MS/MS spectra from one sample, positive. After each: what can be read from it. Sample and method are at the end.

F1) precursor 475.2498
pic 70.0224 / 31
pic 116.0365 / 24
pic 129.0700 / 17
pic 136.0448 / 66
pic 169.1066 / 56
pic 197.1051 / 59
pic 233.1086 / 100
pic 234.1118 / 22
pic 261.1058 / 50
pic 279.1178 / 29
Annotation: No annotation. Retention time: 2.5 min.

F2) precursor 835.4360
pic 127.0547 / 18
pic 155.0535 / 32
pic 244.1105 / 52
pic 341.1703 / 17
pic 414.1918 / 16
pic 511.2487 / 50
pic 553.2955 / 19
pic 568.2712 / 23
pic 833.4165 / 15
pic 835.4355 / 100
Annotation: By mass alone: 127.0547 C10H7+. Retention time: 2.6 min.

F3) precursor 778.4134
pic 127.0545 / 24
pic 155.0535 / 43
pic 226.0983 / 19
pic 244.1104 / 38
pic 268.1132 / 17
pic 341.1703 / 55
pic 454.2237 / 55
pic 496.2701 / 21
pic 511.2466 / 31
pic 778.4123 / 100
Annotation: By mass alone: 127.0545 C10H7+. Retention time: 2.6 min.

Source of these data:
Species: Paenibacillus
Instrument: impact HD
Sample: treatment: coffee extract; material: bacterial culture extract; medium: Nutrient Broth; time: 96 h
Title: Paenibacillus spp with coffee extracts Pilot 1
Keywords: Paenibacillus, Coffee
MassIVE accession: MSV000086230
